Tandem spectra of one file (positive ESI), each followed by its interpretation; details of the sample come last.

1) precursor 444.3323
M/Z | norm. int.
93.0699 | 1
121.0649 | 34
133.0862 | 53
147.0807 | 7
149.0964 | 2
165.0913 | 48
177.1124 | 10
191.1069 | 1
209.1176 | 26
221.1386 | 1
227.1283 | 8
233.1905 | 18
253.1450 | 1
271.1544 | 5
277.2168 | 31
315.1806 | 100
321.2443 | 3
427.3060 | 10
Likely CC(C)(C)CC(C)(C)c1ccc(OCCOCCOCCOCCOCCO)cc1 (C24H42O6, [M+NH4]+). Confidence 0.71. tR 377 s.
Assigned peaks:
- 427.3060 C24H43O6+
- 315.1806 C16H27O6+ from *c1ccc(OCCOCCOCCOCCOCCO)cc1
- 271.1544 C14H23O5+
- 233.1905 C16H25O+ from *CCOc1ccc(C(C)(C)CC(C)(C)C)cc1
- 227.1283 C12H19O4+
- 209.1176 C12H17O3+
- 165.0913 C10H13O2+
- 147.0807 C10H11O+
- 121.0649 C8H9O+
Structure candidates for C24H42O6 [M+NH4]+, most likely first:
- 0.71 CC(C)(C)CC(C)(C)c1ccc(OCCOCCOCCOCCOCCO)cc1
- 0.04 CCCCCC(C)(C)c1ccc(OCCOCCOCCOCCOCCO)cc1
- 0.25 none of these

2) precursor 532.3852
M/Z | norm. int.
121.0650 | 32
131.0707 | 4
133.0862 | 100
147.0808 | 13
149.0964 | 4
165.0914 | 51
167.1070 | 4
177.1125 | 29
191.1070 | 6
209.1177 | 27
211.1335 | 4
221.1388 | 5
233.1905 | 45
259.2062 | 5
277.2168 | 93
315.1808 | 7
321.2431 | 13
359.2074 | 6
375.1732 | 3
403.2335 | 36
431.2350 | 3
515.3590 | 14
Likely CC(C)(C)CC(C)(C)c1ccc(OCCOCCOCCOCCOCCOCCOCCO)cc1 (C28H50O8, [M+NH4]+). Class: Benzene and substituted derivatives. Confidence 0.73. tR 355 s.
Assigned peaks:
- 515.3590 C28H51O8+
- 403.2335 C20H35O8+ from *c1ccc(OCCOCCOCCOCCOCCOCCOCCO)cc1
- 359.2074 C18H31O7+
- 315.1808 C16H27O6+
- 277.2168 C18H29O2+ from *CCOCCOc1ccc(C(C)(C)CC(C)(C)C)cc1
- 259.2062 C18H27O+
- 233.1905 C16H25O+ from *CCOc1ccc(C(C)(C)CC(C)(C)C)cc1
- 209.1177 C12H17O3+
- 191.1070 C12H15O2+
- 165.0914 C10H13O2+
- 147.0808 C10H11O+
- 121.0650 C8H9O+
Structure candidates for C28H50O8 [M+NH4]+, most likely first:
- 0.73 CC(C)(C)CC(C)(C)c1ccc(OCCOCCOCCOCCOCCOCCOCCO)cc1
- 0.27 none of these

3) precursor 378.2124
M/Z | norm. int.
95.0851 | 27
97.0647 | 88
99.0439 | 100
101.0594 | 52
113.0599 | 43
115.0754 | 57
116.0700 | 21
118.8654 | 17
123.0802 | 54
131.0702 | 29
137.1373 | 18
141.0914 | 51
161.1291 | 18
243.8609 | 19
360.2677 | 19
Ion formula probably C17H32NO8+. The call may need more than this one scan. Confidence 0.67. tR 374 s.
Assigned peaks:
- 141.0914 C8H13O2+
- 131.0702 C6H11O3+
- 123.0802 C8H11O+
- 115.0754 C6H11O2+
- 113.0599 C6H9O2+
- 101.0594 C5H9O2+
- 99.0439 C5H7O2+
- 97.0647 C6H9O+
- 95.0851 C7H11+

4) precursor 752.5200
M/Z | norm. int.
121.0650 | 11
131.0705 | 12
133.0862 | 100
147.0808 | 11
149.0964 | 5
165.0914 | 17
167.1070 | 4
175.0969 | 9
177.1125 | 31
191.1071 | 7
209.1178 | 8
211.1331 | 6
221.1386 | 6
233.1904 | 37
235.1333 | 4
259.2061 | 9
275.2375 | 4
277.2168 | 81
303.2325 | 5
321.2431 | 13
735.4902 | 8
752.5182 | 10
Tentatively CC(C)(C)CC(C)(C)c1ccc(OCCOCCOCCOCCOCCOCCOCCOCCOCCOCCOCCOCCO)cc1 or a related isomer (C38H70O13, [M+NH4]+). Confidence 0.51. tR 338 s.
Assigned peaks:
- 752.5182 precursor
- 735.4902 C38H71O13+
- 321.2431 C20H33O3+
- 303.2325 C20H31O2+
- 277.2168 C18H29O2+
- 275.2375 C19H31O+
- 259.2061 C18H27O+
- 235.1333 C14H19O3+
- 233.1904 C16H25O+
- 221.1386 C10H21O5+
- 211.1331 C12H19O3+
- 209.1178 C12H17O3+
- 191.1071 C12H15O2+
- 177.1125 C8H17O4+
- 175.0969 C8H15O4+
- 167.1070 C10H15O2+
- 165.0914 C10H13O2+
- 149.0964 C10H13O+
- 147.0808 C10H11O+
- 133.0862 C6H13O3+
- 131.0705 C6H11O3+
- 121.0650 C8H9O+
Structure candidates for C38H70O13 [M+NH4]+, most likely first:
- 0.42 CC(C)(C)CC(C)(C)c1ccc(OCCOCCOCCOCCOCCOCCOCCOCCOCCOCCOCCOCCO)cc1
- 0.17 CCCCCCCCc1ccc(OCCOCCOCCOCCOCCOCCOCCOCCOCCOCCOCCOCCO)cc1
- 0.41 none of these

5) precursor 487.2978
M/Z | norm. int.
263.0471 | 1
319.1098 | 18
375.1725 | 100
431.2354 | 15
[M+H]+ of C29H43O4P; best candidate, uncertain: CC(C)(C)c1cc2c(c(C(C)(C)C)c1)OP(=O)(O)Oc1c(cc(C(C)(C)C)cc1C(C)(C)C)C2. Class: Organic phosphoric acids and derivatives. Confidence 0.54. tR 364 s.
Assigned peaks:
- 431.2354 C25H36O4P+
- 375.1725 C21H28O4P+
- 319.1098 C17H20O4P+
Structure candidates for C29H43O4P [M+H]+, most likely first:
- 0.54 CC(C)(C)c1cc2c(c(C(C)(C)C)c1)OP(=O)(O)Oc1c(cc(C(C)(C)C)cc1C(C)(C)C)C2
- 0.04 CC(C)(C)c1ccc2c(C(C)(C)C)c1Cc1c(C(C)(C)C)ccc(c1C(C)(C)C)OP(=O)(O)O2
- 0.04 COP1(=O)Oc2c(cc(C(C)(C)C)cc2C(C)(C)C)-c2cc(C(C)(C)C)cc(C(C)(C)C)c2O1
- 0.04 CC(C)(C)c1cc2c(c(C(C)(C)C)c1)Cc1c(cc(C(C)(C)C)cc1C(C)(C)C)OP(=O)(O)O2
- 0.34 none of these

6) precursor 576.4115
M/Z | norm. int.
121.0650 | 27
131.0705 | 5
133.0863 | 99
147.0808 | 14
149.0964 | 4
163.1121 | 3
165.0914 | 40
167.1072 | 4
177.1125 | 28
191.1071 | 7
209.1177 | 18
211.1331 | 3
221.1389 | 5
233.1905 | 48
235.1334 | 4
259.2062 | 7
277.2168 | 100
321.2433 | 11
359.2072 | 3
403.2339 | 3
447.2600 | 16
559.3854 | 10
[M+NH4]+ of C30H54O9; best candidate, uncertain: Anapoe-X-114, CC(C)(C)CC(C)(C)c1ccc(OCCOCCOCCOCCOCCOCCOCCOCCO)cc1. Class: Benzene and substituted derivatives. Confidence 0.61. tR 350 s.
Assigned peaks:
- 559.3854 C30H55O9+
- 447.2600 C22H39O9+
- 277.2168 C18H29O2+
- 259.2062 C18H27O+
- 233.1905 C16H25O+
- 221.1389 C10H21O5+
- 209.1177 C12H17O3+
- 191.1071 C12H15O2+
- 177.1125 C8H17O4+
- 165.0914 C10H13O2+
- 149.0964 C10H13O+
- 147.0808 C10H11O+
- 133.0863 C6H13O3+
- 131.0705 C6H11O3+
- 121.0650 C8H9O+
Structure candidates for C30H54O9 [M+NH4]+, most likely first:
- 0.61 Anapoe-X-114, CC(C)(C)CC(C)(C)c1ccc(OCCOCCOCCOCCOCCOCCOCCOCCO)cc1
- 0.39 none of these

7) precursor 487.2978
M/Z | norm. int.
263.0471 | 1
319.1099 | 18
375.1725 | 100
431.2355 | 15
[M+H]+ of C29H43O4P; best candidate, uncertain: CC(C)(C)c1cc2c(c(C(C)(C)C)c1)OP(=O)(O)Oc1c(cc(C(C)(C)C)cc1C(C)(C)C)C2. Confidence 0.54. tR 339 s.
Assigned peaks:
- 431.2355 C25H36O4P+
- 375.1725 C21H28O4P+
- 319.1099 C17H20O4P+
Structure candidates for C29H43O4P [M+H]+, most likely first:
- 0.54 CC(C)(C)c1cc2c(c(C(C)(C)C)c1)OP(=O)(O)Oc1c(cc(C(C)(C)C)cc1C(C)(C)C)C2
- 0.04 CC(C)(C)c1ccc2c(C(C)(C)C)c1Cc1c(C(C)(C)C)ccc(c1C(C)(C)C)OP(=O)(O)O2
- 0.04 COP1(=O)Oc2c(cc(C(C)(C)C)cc2C(C)(C)C)-c2cc(C(C)(C)C)cc(C(C)(C)C)c2O1
- 0.04 CC(C)(C)c1cc2c(c(C(C)(C)C)c1)Cc1c(cc(C(C)(C)C)cc1C(C)(C)C)OP(=O)(O)O2
- 0.34 none of these

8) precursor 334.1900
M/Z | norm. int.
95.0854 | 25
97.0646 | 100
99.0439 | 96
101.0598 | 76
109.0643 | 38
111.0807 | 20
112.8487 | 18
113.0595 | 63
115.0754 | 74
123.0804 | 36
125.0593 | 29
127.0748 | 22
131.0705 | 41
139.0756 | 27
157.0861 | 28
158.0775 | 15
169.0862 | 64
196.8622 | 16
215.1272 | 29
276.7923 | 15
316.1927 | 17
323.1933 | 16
Fragments with one fitting formula: 157.0861 C8H13O3+, 131.0705 C6H11O3+, 123.0804 C8H11O+, 115.0754 C6H11O2+, 111.0807 C7H11O+, 101.0598 C5H9O2+, 99.0439 C5H7O2+, 97.0646 C6H9O+, 95.0854 C7H11+. tR 376 s.

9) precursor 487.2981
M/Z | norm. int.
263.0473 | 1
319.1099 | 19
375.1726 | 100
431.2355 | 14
[M+H]+ of C29H43O4P; best candidate, uncertain: CC(C)(C)c1cc2c(c(C(C)(C)C)c1)OP(=O)(O)Oc1c(cc(C(C)(C)C)cc1C(C)(C)C)C2. Class: Organic phosphoric acids and derivatives. Confidence 0.54. tR 347 s.
Assigned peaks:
- 431.2355 C25H36O4P+
- 375.1726 C21H28O4P+
- 319.1099 C17H20O4P+
Structure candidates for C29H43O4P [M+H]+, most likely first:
- 0.54 CC(C)(C)c1cc2c(c(C(C)(C)C)c1)OP(=O)(O)Oc1c(cc(C(C)(C)C)cc1C(C)(C)C)C2
- 0.04 CC(C)(C)c1ccc2c(C(C)(C)C)c1Cc1c(C(C)(C)C)ccc(c1C(C)(C)C)OP(=O)(O)O2
- 0.04 COP1(=O)Oc2c(cc(C(C)(C)C)cc2C(C)(C)C)-c2cc(C(C)(C)C)cc(C(C)(C)C)c2O1
- 0.04 CC(C)(C)c1cc2c(c(C(C)(C)C)c1)Cc1c(cc(C(C)(C)C)cc1C(C)(C)C)OP(=O)(O)O2
- 0.34 none of these

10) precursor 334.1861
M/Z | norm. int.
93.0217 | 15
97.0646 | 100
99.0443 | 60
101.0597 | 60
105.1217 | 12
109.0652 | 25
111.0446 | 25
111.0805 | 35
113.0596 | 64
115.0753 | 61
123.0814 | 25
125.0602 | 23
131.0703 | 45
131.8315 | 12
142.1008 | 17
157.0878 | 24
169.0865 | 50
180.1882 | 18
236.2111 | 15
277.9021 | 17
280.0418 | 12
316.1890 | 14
Ion C15H28NO7+, likely [M+NH4]+ of C15H24O7; structure open. Confidence 0.78. tR 330 s.
Assigned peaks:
- 169.0865 C9H13O3+
- 131.0703 C6H11O3+
- 125.0602 C7H9O2+
- 123.0814 C8H11O+
- 115.0753 C6H11O2+
- 113.0596 C6H9O2+
- 111.0805 C7H11O+
- 111.0446 C6H7O2+
- 109.0652 C7H9O+
- 101.0597 C5H9O2+
- 99.0443 C5H7O2+
- 97.0646 C6H9O+

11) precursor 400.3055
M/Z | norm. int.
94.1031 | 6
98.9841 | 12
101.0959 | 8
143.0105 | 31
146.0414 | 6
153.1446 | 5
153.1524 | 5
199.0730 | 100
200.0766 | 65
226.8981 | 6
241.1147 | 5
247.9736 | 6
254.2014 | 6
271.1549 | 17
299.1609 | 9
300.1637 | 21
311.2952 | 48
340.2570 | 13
Ion formula probably C22H42NO5+. A better scan would help confirm this. tR 375 s.

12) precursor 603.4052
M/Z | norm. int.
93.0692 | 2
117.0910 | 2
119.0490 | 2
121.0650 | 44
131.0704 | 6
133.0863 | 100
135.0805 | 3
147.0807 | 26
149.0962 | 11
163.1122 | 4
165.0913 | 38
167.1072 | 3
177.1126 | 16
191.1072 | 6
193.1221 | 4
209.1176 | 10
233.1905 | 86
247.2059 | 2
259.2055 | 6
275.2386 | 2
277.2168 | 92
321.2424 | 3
Tentative formulas, best first: C39H55O5+, score 0.86. If right, neutral C39H54O5, [M+H]+. Under C39H55O5+: peaks explained: 277.2168 C18H29O2+, 259.2055 C18H27O+, 233.1905 C16H25O+, 209.1176 C12H17O3+, 191.1072 C12H15O2+, 165.0913 C10H13O2+, 163.1122 C11H15O+, 149.0962 C10H13O+, 147.0807 C10H11O+, 131.0704 C6H11O3+, 121.0650 C8H9O+. tR 346 s.

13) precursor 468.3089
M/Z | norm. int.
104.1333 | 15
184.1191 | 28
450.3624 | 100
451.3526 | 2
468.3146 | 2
The ion is C22H47NO7P+. A better scan would help confirm this. Some main peaks are unassigned, so the spectrum may be mixed. tR 372 s.

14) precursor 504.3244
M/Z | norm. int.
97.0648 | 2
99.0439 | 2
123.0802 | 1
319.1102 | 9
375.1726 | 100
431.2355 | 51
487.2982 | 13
Ion formula probably C29H47NO4P+. Confidence 0.59. tR 345 s.
Assigned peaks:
- 487.2982 C29H44O4P+
- 431.2355 C25H36O4P+
- 375.1726 C21H28O4P+
- 319.1102 C17H20O4P+
Structure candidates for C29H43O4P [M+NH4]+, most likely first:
- 0.47 CC(C)(C)c1cc2c(c(C(C)(C)C)c1)OP(=O)(O)Oc1c(cc(C(C)(C)C)cc1C(C)(C)C)C2
- 0.53 none of these

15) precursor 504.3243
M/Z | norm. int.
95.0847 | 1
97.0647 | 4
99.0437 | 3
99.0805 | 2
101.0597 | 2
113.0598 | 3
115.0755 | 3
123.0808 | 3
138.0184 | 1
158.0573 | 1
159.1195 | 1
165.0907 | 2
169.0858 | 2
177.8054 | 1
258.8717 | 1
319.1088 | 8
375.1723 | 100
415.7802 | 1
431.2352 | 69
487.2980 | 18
Ion formula probably C29H47NO4P+. Confidence 0.59. tR 371 s.
Assigned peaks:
- 487.2980 C29H44O4P+
- 431.2352 C25H36O4P+
- 375.1723 C21H28O4P+
- 319.1088 C17H20O4P+
- 97.0647 C6H9O+
Structure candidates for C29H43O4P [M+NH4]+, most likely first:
- 0.47 CC(C)(C)c1cc2c(c(C(C)(C)C)c1)OP(=O)(O)Oc1c(cc(C(C)(C)C)cc1C(C)(C)C)C2
- 0.53 none of these

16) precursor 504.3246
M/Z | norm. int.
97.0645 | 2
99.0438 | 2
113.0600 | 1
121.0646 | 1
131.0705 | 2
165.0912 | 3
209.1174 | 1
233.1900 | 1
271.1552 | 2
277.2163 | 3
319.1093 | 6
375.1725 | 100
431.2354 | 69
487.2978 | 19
Ion formula probably C29H47NO4P+. Confidence 0.59. tR 353 s.
Assigned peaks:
- 487.2978 C29H44O4P+
- 431.2354 C25H36O4P+
- 375.1725 C21H28O4P+
- 319.1093 C17H20O4P+
Structure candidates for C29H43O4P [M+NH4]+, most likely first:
- 0.47 CC(C)(C)c1cc2c(c(C(C)(C)C)c1)OP(=O)(O)Oc1c(cc(C(C)(C)C)cc1C(C)(C)C)C2
- 0.53 none of these

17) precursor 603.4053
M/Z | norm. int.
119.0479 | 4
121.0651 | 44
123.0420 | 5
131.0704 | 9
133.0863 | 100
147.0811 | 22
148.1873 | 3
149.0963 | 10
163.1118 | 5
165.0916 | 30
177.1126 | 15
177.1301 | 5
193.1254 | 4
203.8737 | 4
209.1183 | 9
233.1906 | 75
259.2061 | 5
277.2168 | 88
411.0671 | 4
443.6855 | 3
Tentative formulas, best first: C39H55O5+, score 0.63. If right, neutral C39H54O5, [M+H]+. Under C39H55O5+: peaks explained: 277.2168 C18H29O2+, 259.2061 C18H27O+, 233.1906 C16H25O+, 209.1183 C12H17O3+, 165.0916 C10H13O2+, 163.1118 C11H15O+, 149.0963 C10H13O+, 147.0811 C10H11O+, 131.0704 C6H11O3+, 121.0651 C8H9O+. tR 353 s.

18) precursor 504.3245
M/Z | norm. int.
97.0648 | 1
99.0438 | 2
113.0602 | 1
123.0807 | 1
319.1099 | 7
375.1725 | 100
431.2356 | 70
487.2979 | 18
Ion formula probably C29H47NO4P+. Confidence 0.59. tR 336 s.
Assigned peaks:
- 487.2979 C29H44O4P+
- 431.2356 C25H36O4P+
- 375.1725 C21H28O4P+
- 319.1099 C17H20O4P+
Structure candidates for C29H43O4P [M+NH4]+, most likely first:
- 0.47 CC(C)(C)c1cc2c(c(C(C)(C)C)c1)OP(=O)(O)Oc1c(cc(C(C)(C)C)cc1C(C)(C)C)C2
- 0.53 none of these

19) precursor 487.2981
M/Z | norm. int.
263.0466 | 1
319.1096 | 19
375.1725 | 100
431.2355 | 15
[M+H]+ of C29H43O4P; best candidate, uncertain: CC(C)(C)c1cc2c(c(C(C)(C)C)c1)OP(=O)(O)Oc1c(cc(C(C)(C)C)cc1C(C)(C)C)C2. Class: Organic phosphoric acids and derivatives. Confidence 0.54. tR 356 s.
Assigned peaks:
- 431.2355 C25H36O4P+
- 375.1725 C21H28O4P+
- 319.1096 C17H20O4P+
Structure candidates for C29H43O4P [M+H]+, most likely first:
- 0.54 CC(C)(C)c1cc2c(c(C(C)(C)C)c1)OP(=O)(O)Oc1c(cc(C(C)(C)C)cc1C(C)(C)C)C2
- 0.04 CC(C)(C)c1ccc2c(C(C)(C)C)c1Cc1c(C(C)(C)C)ccc(c1C(C)(C)C)OP(=O)(O)O2
- 0.04 COP1(=O)Oc2c(cc(C(C)(C)C)cc2C(C)(C)C)-c2cc(C(C)(C)C)cc(C(C)(C)C)c2O1
- 0.04 CC(C)(C)c1cc2c(c(C(C)(C)C)c1)Cc1c(cc(C(C)(C)C)cc1C(C)(C)C)OP(=O)(O)O2
- 0.34 none of these

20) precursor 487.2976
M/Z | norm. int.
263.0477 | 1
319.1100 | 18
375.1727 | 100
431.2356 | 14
[M+H]+ of C29H43O4P; best candidate, uncertain: CC(C)(C)c1cc2c(c(C(C)(C)C)c1)OP(=O)(O)Oc1c(cc(C(C)(C)C)cc1C(C)(C)C)C2. Class: Organic phosphoric acids and derivatives. Confidence 0.54. tR 328 s.
Assigned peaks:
- 431.2356 C25H36O4P+
- 375.1727 C21H28O4P+
- 319.1100 C17H20O4P+
Structure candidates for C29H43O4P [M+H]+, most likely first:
- 0.54 CC(C)(C)c1cc2c(c(C(C)(C)C)c1)OP(=O)(O)Oc1c(cc(C(C)(C)C)cc1C(C)(C)C)C2
- 0.04 CC(C)(C)c1ccc2c(C(C)(C)C)c1Cc1c(C(C)(C)C)ccc(c1C(C)(C)C)OP(=O)(O)O2
- 0.04 COP1(=O)Oc2c(cc(C(C)(C)C)cc2C(C)(C)C)-c2cc(C(C)(C)C)cc(C(C)(C)C)c2O1
- 0.04 CC(C)(C)c1cc2c(c(C(C)(C)C)c1)Cc1c(cc(C(C)(C)C)cc1C(C)(C)C)OP(=O)(O)O2
- 0.34 none of these

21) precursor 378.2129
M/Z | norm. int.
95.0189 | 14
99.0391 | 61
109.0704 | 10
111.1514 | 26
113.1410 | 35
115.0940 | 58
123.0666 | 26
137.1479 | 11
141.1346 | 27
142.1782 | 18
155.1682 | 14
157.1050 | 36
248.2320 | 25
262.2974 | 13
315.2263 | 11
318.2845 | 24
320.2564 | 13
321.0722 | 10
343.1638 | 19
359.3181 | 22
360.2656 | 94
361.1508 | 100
Fragments with one fitting formula: 123.0666 C5H7N4+. tR 343 s.

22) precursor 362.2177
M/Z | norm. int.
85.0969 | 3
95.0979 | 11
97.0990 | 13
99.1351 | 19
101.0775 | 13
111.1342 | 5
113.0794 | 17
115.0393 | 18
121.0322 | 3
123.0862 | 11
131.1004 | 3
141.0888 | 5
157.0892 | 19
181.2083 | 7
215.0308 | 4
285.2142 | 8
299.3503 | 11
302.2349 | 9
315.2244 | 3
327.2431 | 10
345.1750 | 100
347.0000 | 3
The ion is C17H32NO7+. A better scan would help confirm this. tR 330 s.

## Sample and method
Source: Homo sapiens
MS platform: LTQ Velos ETD
Method: LC-MS/MS lipidomics positive mode
Clinical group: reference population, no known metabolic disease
Material: blood plasma
Project: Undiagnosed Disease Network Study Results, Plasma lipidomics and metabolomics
